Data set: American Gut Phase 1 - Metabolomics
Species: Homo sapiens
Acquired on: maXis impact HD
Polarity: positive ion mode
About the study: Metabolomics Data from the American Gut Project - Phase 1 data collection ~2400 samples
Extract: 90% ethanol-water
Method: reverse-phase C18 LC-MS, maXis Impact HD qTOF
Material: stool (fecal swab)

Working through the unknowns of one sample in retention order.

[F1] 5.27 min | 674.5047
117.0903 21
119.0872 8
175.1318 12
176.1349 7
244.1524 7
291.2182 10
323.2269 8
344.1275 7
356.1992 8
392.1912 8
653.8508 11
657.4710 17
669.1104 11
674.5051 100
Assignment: Ion formula probably C33H72NO12+. A better scan would help confirm this.

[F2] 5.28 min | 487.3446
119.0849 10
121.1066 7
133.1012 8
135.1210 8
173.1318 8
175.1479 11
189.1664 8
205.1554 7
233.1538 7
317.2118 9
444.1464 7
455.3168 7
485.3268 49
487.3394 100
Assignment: Composition C30H47O5+; not identified further. A better scan would help confirm this.

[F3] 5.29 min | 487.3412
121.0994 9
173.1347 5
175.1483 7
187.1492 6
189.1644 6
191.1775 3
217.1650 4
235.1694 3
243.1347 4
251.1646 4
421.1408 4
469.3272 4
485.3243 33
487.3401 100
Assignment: Composition C30H47O5+; not identified further.

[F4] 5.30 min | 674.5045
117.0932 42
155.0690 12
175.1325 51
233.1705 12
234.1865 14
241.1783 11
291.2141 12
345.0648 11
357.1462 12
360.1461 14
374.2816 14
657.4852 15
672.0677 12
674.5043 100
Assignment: Ion formula probably C33H72NO12+. A better scan would help confirm this.

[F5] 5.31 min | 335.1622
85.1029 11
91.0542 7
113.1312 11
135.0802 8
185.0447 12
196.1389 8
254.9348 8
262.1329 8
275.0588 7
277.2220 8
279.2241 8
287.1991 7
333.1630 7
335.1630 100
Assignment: Ion formula probably C20H24NaO3+. This ion alone may not settle the call.

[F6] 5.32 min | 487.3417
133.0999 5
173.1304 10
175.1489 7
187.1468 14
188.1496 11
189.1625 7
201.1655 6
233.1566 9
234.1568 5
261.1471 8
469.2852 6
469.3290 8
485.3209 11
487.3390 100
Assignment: Composition C30H47O5+; not identified further.

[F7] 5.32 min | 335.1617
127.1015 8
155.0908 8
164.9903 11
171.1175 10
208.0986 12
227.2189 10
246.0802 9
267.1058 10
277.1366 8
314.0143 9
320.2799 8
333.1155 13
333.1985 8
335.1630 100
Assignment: Ion formula probably C20H24NaO3+. This ion alone may not settle the call.

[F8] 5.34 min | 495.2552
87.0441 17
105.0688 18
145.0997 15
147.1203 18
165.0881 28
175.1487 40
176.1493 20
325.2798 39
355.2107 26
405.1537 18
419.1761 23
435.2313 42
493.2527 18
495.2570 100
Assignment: Ion formula probably C24H40NaO9+. A better scan would help confirm this.

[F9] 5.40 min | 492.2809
95.0861 8 C7H11+
119.0858 14 C9H11+
133.1006 10 C10H13+
147.1150 7
175.1474 100 C13H19+
176.1494 20
215.1810 12
233.1865 11
353.2251 15
355.2081 13
415.2350 40
417.2462 11 C21H37O8+ (C2H5NO2 lost)
421.1328 9
444.1489 14
Assignment: C23H42NO10+; most likely C23H38O10 as [M+NH4]+. No structure assigned. A better scan would help confirm this.

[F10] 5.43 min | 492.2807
79.0495 5
119.0856 21 C9H11+
133.1008 15 C10H13+
175.1469 100 C13H19+
176.1512 13
233.1892 5 C16H25O+
295.1912 6 C17H27O4+
354.2270 5 C19H32NO5+
355.2111 9 C19H31O6+
413.2477 5
415.2359 45
416.2386 12
417.2380 6
421.1345 5
Assignment: C23H42NO10+; most likely C23H38O10 as [M+NH4]+. No structure assigned. Likely class: Carboxylic acids and derivatives.
Candidates for C23H38O10 [M+NH4]+, with the chance of each: (4,6,7,9-tetraacetyloxy-5-propyldecan-2-yl) acetate, CCCC(C(CC(C)OC(C)=O)OC(C)=O)C(OC(C)=O)C(CC(C)OC(C)=O)OC(C)=O: 0.09; CCCC(CC(CC(CC(CC(C)OC(C)=O)OC(C)=O)OC(C)=O)OC(C)=O)OC(C)=O (in silico): 0.05; something else: 0.86

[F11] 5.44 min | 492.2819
81.0706 7 C6H9+
105.0712 10
119.0864 11
133.1010 15 C10H13+
147.1169 6 C11H15+
175.1475 100 C13H19+
176.1516 21
193.1569 8
295.1915 19 C17H27O4+
353.2346 14
355.2097 18 C19H31O6+
415.2334 60 C21H35O8+ (C2H7NO2 lost)
416.2363 20
419.1799 7
Assignment: C23H42NO10+; most likely C23H38O10 as [M+NH4]+. No structure assigned. Likely class: Carboxylic acids and derivatives.
Candidates for C23H38O10 [M+NH4]+, with the chance of each: (4,6,7,9-tetraacetyloxy-5-propyldecan-2-yl) acetate, CCCC(C(CC(C)OC(C)=O)OC(C)=O)C(OC(C)=O)C(CC(C)OC(C)=O)OC(C)=O: 0.09; CCCC(CC(CC(CC(CC(C)OC(C)=O)OC(C)=O)OC(C)=O)OC(C)=O)OC(C)=O (in silico): 0.05; something else: 0.86

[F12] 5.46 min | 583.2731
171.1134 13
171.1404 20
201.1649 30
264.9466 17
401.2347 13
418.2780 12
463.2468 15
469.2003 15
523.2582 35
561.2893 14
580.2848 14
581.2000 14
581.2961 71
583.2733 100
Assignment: Ion formula probably C27H44NaO12+. A better scan would help confirm this.

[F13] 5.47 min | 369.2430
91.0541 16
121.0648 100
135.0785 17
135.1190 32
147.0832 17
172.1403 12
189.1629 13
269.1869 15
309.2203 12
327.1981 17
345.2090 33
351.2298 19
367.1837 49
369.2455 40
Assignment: Composition C24H33O3+; not identified further.

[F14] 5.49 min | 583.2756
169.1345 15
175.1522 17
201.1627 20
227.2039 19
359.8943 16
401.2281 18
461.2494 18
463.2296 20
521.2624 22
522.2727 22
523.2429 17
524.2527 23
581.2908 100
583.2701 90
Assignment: Ion formula probably C27H44NaO12+. A better scan would help confirm this. Much of the strong signal is not assigned to this ion.

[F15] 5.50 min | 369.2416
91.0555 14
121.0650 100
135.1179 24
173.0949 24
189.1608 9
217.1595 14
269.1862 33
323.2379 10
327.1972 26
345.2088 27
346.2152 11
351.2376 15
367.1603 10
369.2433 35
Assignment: Ion formula probably C24H33O3+.
